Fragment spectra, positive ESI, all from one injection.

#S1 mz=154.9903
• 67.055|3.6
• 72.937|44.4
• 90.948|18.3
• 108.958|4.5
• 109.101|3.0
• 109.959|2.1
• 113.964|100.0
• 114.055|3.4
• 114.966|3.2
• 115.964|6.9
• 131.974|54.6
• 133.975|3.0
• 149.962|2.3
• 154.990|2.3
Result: Likely inorganic or metal-containing ion. (p = 0.80). Retention time: 8.1 min.

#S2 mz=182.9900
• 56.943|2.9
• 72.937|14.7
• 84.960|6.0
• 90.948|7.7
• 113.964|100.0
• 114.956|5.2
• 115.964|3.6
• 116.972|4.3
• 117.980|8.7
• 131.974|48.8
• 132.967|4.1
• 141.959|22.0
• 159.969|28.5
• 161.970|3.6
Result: Likely inorganic or metal-containing ion. (p = 0.80). Retention time: 8.1 min.

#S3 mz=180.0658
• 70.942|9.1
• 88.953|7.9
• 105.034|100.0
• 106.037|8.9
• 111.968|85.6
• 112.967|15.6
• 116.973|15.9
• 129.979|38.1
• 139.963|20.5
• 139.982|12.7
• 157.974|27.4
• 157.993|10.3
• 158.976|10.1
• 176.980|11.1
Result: The ion is C9H10NO3+. Some main peaks are unassigned, so the spectrum may be mixed. Retention time: 8.1 min.

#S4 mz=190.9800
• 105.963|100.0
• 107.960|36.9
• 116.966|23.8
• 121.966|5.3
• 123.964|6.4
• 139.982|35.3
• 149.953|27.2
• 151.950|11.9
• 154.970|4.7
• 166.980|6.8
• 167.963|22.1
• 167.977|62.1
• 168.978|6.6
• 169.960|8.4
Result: Likely inorganic or metal-containing ion. (p = 0.80). Retention time: 8.2 min.

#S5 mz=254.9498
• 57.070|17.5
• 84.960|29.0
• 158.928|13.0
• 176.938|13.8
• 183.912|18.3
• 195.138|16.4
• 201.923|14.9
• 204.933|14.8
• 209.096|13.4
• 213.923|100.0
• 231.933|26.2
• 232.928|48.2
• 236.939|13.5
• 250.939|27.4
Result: Likely inorganic or metal-containing ion. (p = 0.80). Retention time: 8.2 min.

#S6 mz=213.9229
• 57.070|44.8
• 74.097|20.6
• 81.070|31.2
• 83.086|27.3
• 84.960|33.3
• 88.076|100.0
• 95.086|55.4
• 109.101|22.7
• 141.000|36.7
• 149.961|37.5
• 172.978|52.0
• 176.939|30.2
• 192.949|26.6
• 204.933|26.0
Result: Likely inorganic or metal-containing ion. A better scan would help confirm this. (p = 0.78). Retention time: 8.2 min.

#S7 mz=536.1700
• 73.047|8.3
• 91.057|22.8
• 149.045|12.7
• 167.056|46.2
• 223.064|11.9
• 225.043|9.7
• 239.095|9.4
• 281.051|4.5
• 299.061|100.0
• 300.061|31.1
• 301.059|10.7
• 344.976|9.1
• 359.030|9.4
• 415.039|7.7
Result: Likely siloxane background ion. (p = 0.95). Retention time: 8.2 min.

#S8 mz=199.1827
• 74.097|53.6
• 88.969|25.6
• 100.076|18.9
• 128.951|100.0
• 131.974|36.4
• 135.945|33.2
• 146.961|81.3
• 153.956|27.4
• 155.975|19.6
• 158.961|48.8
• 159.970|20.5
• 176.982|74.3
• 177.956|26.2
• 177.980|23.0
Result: By mass alone: 74.097 C4H12N+. Retention time: 8.3 min.

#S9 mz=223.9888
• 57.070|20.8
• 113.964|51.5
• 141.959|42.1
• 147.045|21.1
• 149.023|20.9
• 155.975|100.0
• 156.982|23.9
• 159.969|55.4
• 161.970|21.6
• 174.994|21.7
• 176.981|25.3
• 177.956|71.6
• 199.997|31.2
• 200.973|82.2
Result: Likely inorganic or metal-containing ion. (p = 0.80). Retention time: 8.3 min.

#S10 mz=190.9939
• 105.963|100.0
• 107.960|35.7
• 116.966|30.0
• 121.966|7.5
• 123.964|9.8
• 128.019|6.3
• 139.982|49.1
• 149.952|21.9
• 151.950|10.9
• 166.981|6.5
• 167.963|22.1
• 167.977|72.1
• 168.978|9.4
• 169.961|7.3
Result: Likely inorganic or metal-containing ion. (p = 0.80). Retention time: 8.3 min.

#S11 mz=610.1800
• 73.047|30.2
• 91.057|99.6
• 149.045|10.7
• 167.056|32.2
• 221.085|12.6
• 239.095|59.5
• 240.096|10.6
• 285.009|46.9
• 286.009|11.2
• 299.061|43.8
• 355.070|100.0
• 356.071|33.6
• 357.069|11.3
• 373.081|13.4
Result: Likely siloxane background ion. (p = 0.95). Retention time: 8.3 min.

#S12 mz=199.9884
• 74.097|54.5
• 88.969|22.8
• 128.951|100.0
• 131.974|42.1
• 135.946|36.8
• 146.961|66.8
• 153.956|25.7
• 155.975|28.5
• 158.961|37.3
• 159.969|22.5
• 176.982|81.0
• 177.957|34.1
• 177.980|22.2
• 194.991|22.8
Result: Likely inorganic or metal-containing ion. (p = 0.80). Retention time: 8.3 min.

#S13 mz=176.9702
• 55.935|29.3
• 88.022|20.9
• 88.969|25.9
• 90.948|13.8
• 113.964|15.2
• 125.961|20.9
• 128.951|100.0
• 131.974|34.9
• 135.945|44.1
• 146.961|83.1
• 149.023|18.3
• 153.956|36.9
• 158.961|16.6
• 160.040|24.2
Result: Likely inorganic or metal-containing ion. (p = 0.80). Retention time: 8.4 min.

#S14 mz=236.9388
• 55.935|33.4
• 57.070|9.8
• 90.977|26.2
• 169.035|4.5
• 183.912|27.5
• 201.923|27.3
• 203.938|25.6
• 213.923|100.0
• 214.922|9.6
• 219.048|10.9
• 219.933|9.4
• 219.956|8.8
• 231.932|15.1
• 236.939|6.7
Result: Likely inorganic or metal-containing ion. (p = 0.80). Retention time: 8.4 min.

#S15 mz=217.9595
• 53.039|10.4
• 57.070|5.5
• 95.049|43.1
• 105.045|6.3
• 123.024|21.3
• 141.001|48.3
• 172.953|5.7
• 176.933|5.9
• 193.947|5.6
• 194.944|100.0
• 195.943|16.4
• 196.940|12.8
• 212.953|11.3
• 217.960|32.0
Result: Likely inorganic or metal-containing ion. A better scan would help confirm this. (p = 0.78). Retention time: 8.4 min.

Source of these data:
Acquired on: Q Exactive
Preparation in this study: Thermo Vanquish UHPLC coupled to Q Exactive, data-dependent acquisition, positive ionisation mode.
Method: Q Exactive, Vanquish, DDA, positive mode
Dataset: cyclic peptide 94NPD2 - positive mode
